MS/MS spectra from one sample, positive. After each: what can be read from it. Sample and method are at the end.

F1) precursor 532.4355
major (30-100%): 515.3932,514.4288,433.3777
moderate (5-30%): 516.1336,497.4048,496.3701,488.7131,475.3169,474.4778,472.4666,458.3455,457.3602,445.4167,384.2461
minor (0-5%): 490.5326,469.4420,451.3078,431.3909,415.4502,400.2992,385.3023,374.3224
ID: Tentative composition C33H58NO4+. A better scan would help confirm this. Observed at 5325 s.

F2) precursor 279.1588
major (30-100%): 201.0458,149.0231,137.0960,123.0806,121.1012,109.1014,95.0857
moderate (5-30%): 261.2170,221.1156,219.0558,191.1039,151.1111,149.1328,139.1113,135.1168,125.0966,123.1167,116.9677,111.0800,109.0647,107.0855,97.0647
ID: Assigned ions: 149.0231 C8H5O3+, 137.0960 C9H13O+, 109.1014 C8H13+. Likely formula C16H22O4 ([M+H]+, ion C16H23O4+). Confidence 0.84. Observed at 5331 s.
Structure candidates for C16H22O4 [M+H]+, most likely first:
0.20 Dibutyl phthalate, CCCCOC(=O)c1ccccc1C(=O)OCCCC
0.80 something else

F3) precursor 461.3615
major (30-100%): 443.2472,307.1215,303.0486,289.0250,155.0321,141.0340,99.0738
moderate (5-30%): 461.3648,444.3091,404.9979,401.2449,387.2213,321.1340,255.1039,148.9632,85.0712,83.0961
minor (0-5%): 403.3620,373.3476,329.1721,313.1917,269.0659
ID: Composition C29H49O4+; not identified further. A better scan would help confirm this. Some main peaks are unassigned, so the spectrum may be mixed. Observed at 5337 s.

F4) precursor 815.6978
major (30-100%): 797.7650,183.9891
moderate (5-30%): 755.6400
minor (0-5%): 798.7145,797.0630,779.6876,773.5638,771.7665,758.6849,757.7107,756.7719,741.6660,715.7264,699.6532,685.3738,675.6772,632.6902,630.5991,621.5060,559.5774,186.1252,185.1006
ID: Tentative composition C47H96N2O6P+. A better scan would help confirm this. Observed at 5338 s.

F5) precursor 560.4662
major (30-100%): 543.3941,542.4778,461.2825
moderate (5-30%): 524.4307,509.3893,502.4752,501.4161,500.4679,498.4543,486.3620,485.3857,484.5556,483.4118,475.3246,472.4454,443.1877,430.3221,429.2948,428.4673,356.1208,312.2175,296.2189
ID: Tentative composition C35H62NO4+. A better scan would help confirm this. Some main peaks are unassigned, so the spectrum may be mixed. Observed at 5346 s.

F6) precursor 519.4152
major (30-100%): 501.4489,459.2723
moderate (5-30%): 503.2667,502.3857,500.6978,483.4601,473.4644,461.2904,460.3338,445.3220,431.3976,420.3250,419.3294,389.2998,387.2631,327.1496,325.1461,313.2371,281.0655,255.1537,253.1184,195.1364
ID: Tentative composition C31H55N2O4+. A better scan would help confirm this. Observed at 5349 s.

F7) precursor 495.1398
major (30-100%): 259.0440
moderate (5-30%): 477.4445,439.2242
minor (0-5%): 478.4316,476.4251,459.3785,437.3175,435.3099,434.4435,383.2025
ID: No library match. Candidate ion formulas, none certain: C23H28O10P+ (38% of fragment height). Observed at 5358 s.

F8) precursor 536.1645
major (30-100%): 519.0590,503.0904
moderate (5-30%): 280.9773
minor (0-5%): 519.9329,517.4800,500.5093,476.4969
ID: Reads as siloxane background ion. A better scan would help confirm this. Confidence 0.93. Observed at 5360 s.

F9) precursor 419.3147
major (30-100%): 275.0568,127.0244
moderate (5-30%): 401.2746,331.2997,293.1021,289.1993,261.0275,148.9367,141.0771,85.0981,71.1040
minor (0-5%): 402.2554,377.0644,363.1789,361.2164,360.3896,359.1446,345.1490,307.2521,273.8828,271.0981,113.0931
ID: Tentative composition C26H43O4+. A better scan would help confirm this. Some main peaks are unassigned, so the spectrum may be mixed. Observed at 5367 s.

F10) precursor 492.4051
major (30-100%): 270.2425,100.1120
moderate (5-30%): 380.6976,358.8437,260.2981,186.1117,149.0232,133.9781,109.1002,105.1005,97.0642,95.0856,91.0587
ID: Tentative composition C30H54NO4+. A better scan would help confirm this. Confidence 0.74. Observed at 5370 s.

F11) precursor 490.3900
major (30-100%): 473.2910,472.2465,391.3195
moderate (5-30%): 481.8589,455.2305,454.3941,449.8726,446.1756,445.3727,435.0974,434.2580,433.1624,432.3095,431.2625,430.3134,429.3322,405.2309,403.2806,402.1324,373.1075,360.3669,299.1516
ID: Tentative composition C30H52NO4+. A better scan would help confirm this. Observed at 5378 s.

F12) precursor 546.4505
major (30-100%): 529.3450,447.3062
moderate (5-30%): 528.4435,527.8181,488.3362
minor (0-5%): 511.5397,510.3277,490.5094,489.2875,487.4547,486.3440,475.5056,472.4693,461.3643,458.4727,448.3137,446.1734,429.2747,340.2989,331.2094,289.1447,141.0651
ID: Tentative composition C34H60NO4+. A better scan would help confirm this. Some main peaks are unassigned, so the spectrum may be mixed. Observed at 5398 s.

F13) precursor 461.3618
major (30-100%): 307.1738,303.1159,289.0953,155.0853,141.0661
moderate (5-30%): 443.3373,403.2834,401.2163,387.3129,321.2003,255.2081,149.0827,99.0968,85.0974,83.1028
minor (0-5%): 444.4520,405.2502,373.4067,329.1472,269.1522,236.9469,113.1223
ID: Composition C29H49O4+; not identified further. A better scan would help confirm this. Some main peaks are unassigned, so the spectrum may be mixed. Observed at 5398 s.

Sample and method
Organism or sample type: Mus musculus
Instrument: LTQ Orbitrap Velos
Time: 1 days
Method: lipidomics LC-MS/MS positive mode, LTQ Orbitrap Velos
Material: lung
Treatment: mock infection (PBS)
Data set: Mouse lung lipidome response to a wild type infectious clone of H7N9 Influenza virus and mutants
Tags: omics, lipidomics, H7N9
